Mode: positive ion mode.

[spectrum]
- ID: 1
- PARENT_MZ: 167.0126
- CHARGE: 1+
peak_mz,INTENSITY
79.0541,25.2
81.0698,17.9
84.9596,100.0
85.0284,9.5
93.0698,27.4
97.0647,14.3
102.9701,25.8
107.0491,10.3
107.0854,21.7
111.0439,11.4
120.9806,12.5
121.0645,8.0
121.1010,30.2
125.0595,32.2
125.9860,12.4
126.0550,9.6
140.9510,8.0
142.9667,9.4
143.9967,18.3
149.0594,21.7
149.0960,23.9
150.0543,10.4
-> Ion formula probably C11H3O2+. Possibly formed in the source. RT 7.9 min.

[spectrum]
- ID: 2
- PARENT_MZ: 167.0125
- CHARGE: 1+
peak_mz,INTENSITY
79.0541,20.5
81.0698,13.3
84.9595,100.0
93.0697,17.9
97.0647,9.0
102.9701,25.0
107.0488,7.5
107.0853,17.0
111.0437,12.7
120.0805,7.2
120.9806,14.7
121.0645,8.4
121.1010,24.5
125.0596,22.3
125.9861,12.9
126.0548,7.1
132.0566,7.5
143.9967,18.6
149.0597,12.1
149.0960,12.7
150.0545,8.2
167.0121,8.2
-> Reads as inorganic or metal-containing ion. This scan alone may not settle the call. (p = 0.78). RT 7.5 min.

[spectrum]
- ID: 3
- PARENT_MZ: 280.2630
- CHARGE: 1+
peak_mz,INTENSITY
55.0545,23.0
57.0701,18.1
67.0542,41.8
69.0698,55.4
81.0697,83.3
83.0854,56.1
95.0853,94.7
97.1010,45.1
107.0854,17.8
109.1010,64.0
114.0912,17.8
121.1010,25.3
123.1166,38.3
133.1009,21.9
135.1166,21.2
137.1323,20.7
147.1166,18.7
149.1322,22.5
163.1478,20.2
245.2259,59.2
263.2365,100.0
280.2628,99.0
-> Ion formula C18H34NO+; adduct and structure open. Class: Fatty Acyls. (p = 1.00). RT 7.4 min.
Assigned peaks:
  280.2628 precursor
  263.2365 C18H31O+
  245.2259 C18H29+
  163.1478 C12H19+
  149.1322 C11H17+
  147.1166 C11H15+
  137.1323 C10H17+
  135.1166 C10H15+
  133.1009 C10H13+
  123.1166 C9H15+
  121.1010 C9H13+
  114.0912 C6H12NO+
  109.1010 C8H13+
  107.0854 C8H11+
  97.1010 C7H13+
  95.0853 C7H11+
  83.0854 C6H11+
  81.0697 C6H9+
  69.0698 C5H9+
  67.0542 C5H7+
  57.0701 C4H9+
  55.0545 C4H7+

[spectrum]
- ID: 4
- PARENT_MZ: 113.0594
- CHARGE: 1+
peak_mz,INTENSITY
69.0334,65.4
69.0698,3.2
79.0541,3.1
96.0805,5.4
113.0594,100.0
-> [M+H-H2O]+ of C6H10O3; best candidate, uncertain: (Hydroxyethyl)methacrylate, C=C(C)C(=O)OCCO. (p = 0.67). RT 7.6 min.
Possible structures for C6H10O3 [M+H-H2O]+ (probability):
  (Hydroxyethyl)methacrylate, C=C(C)C(=O)OCCO: 0.67
  other: 0.33
Assigned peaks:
  113.0594 precursor
  69.0698 C5H9+
  69.0334 C4H5O+

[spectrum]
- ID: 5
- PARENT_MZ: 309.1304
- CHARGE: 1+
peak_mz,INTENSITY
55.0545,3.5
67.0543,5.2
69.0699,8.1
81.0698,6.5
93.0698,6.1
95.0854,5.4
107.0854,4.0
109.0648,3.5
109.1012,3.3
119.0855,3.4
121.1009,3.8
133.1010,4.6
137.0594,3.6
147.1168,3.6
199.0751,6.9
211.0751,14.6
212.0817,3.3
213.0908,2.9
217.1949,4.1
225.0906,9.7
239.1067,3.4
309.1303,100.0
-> Ion formula probably C14H22NaO6+. This scan alone may not settle the call. (p = 0.73). RT 7.9 min.
Assigned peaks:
  309.1303 precursor
  213.0908 C14H13O2+
  199.0751 C13H11O2+
  147.1168 C11H15+
  137.0594 C8H9O2+
  133.1010 C10H13+
  121.1009 C9H13+
  119.0855 C9H11+
  109.1012 C8H13+
  109.0648 C7H9O+
  107.0854 C8H11+
  95.0854 C7H11+
  93.0698 C7H9+
  81.0698 C6H9+
  69.0699 C5H9+
  67.0543 C5H7+
  55.0545 C4H7+

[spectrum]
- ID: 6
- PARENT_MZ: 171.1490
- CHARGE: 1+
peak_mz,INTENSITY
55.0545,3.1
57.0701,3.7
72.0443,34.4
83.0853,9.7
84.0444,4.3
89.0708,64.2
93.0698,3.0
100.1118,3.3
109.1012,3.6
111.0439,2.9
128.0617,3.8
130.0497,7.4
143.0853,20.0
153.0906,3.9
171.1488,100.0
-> Tentatively 3-Cyclohexyl-1,1-dimethylurea, CN(C)C(=O)NC1CCCCC1 or a related isomer (C9H18N2O, [M+H]+). (p = 0.55). RT 7.8 min.
Possible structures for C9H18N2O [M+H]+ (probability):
  3-Cyclohexyl-1,1-dimethylurea, CN(C)C(=O)NC1CCCCC1: 0.32
  other: 0.68
Assigned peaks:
  171.1488 precursor
  109.1012 C8H13+
  100.1118 C6H14N+
  93.0698 C7H9+
  89.0708 C3H9N2O+
  84.0444 C4H6NO+
  83.0853 C6H11+
  72.0443 C3H6NO+
  57.0701 C4H9+
  55.0545 C4H7+

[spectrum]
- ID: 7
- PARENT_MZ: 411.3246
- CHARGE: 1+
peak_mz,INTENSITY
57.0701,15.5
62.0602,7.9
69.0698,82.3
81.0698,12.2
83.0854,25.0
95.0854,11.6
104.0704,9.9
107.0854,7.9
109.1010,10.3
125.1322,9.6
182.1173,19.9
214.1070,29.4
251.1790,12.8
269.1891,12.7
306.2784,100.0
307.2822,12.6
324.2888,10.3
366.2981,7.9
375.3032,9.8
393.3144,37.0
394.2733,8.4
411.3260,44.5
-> Ion formula C28H43O2+; adduct and structure open. Class: Steroids and steroid derivatives. (p = 0.93). RT 7.8 min.
Assigned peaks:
  411.3260 precursor
  393.3144 C28H41O+
  375.3032 C28H39+
  269.1891 C19H25O+
  251.1790 C19H23+
  125.1322 C9H17+
  109.1010 C8H13+
  107.0854 C8H11+
  95.0854 C7H11+
  83.0854 C6H11+
  81.0698 C6H9+
  69.0698 C5H9+
  57.0701 C4H9+

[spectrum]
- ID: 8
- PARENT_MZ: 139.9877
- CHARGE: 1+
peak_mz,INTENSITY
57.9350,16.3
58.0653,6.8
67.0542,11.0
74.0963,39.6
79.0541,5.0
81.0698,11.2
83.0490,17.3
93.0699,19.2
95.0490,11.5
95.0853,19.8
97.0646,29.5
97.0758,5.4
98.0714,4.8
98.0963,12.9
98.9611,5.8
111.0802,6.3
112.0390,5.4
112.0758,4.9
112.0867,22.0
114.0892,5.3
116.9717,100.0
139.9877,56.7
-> Formula: undetermined. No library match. RT 7.6 min.

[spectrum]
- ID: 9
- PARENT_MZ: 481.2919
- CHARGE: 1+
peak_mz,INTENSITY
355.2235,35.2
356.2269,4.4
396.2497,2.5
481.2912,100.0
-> C28H42NaO5+; most likely C28H42O5 as [M+Na]+. No structure assigned. Class: Prenol lipids. (p = 0.84). RT 7.9 min.
Possible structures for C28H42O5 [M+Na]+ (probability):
  Chaxine B, CC(C)C(C)C=CC(C)C1CCC2C(=CC(=O)OC3(C)CCC(O)CC3=O)C(=O)CCC21C: 0.30
  CC(C)C(C)C=CC(C)C1CCC2C(=CC(=O)OC3CCC(C)(O)C(=O)C3)C(=O)CCC21C: 0.05
  other: 0.65
Assigned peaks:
  481.2912 precursor
  355.2235 C21H32NaO3+

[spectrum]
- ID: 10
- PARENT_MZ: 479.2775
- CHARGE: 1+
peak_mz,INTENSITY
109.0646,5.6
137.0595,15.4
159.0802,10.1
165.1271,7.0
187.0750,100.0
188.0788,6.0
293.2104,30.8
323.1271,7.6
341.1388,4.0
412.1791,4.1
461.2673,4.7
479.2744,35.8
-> Ion formula probably C28H40NaO5+. This scan alone may not settle the call. (p = 0.65). RT 7.4 min.
Assigned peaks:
  479.2744 precursor
  293.2104 C18H29O3+
  187.0750 C12H11O2+
  165.1271 C11H17O+
  159.0802 C11H11O+
  137.0595 C8H9O2+
  109.0646 C7H9O+

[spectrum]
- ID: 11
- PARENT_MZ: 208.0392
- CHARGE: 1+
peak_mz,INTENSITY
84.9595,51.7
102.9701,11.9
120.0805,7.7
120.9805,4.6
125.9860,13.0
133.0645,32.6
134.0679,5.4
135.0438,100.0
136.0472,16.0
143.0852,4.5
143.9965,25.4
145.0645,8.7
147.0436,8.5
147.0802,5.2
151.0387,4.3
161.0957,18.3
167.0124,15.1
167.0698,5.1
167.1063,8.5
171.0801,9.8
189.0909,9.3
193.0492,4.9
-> Likely calcium adduct ion: CaC7H10N3O2+. This scan alone may not settle the call. (p = 0.79). RT 7.4 min.

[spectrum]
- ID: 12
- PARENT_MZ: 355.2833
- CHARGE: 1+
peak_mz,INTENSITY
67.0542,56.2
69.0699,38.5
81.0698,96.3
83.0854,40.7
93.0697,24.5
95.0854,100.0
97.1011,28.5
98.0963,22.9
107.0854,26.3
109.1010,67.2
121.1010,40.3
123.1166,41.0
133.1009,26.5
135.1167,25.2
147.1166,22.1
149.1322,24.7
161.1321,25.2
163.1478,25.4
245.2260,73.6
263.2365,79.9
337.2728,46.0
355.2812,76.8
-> Mass differences fit H2O to 337.2728. Low-mass fragments fit 163.1478 C12H19+, 149.1322 C11H17+, 147.1166 C11H15+, 135.1167 C10H15+, 133.1009 C10H13+, 123.1166 C9H15+, 121.1010 C9H13+, 109.1010 C8H13+, 107.0854 C8H11+, 98.0963 C6H12N+, 97.1011 C7H13+, 95.0854 C7H11+, 93.0697 C7H9+, 83.0854 C6H11+, 81.0698 C6H9+, 69.0699 C5H9+, 67.0542 C5H7+. Formula: undetermined. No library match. RT 7.5 min.

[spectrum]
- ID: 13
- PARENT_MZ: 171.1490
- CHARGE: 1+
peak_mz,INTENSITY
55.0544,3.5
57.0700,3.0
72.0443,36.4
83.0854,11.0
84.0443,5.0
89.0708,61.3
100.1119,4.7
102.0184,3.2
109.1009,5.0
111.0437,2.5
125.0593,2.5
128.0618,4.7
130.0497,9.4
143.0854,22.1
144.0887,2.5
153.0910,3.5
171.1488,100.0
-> Tentatively 3-Cyclohexyl-1,1-dimethylurea, CN(C)C(=O)NC1CCCCC1 or a related isomer (C9H18N2O, [M+H]+). (p = 0.55). RT 7.5 min.
Possible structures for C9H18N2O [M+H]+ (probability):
  3-Cyclohexyl-1,1-dimethylurea, CN(C)C(=O)NC1CCCCC1: 0.32
  other: 0.68
Assigned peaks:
  171.1488 precursor
  109.1009 C8H13+
  100.1119 C6H14N+
  89.0708 C3H9N2O+
  84.0443 C4H6NO+
  83.0854 C6H11+
  72.0443 C3H6NO+
  57.0700 C4H9+
  55.0544 C4H7+

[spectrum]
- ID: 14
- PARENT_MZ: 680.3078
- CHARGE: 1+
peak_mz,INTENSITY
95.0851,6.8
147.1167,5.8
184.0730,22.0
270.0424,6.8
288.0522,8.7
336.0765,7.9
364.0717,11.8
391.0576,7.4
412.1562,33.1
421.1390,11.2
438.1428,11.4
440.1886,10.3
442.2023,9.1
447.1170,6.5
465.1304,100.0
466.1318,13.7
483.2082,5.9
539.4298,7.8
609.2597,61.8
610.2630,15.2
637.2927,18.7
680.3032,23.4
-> Low-mass fragments fit 147.1167 C11H15+, 95.0851 C7H11+. Formula: undetermined. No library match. RT 7.8 min.

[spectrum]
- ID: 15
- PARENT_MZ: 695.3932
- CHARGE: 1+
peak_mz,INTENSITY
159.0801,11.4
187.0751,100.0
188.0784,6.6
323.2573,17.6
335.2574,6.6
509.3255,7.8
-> Formula candidates: C44H55O7+ 0.56. Top candidate: [M+H]+ of C44H54O7. Under C44H55O7+: main product ions: 509.3255 C32H45O5+, 335.2574 C21H35O3+, 323.2573 C20H35O3+, 187.0751 C12H11O2+, 159.0801 C11H11O+. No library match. RT 7.7 min.

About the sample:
Organism or sample type: Alternaria
MS platform: Q Exactive
Run details: method: C18 reverse phase, positive ESI, Q Exactive; extract: ethyl acetate; time: 3 weeks; material: fungal culture extract
Dataset: Chemical and Genetic Fungal Diversity
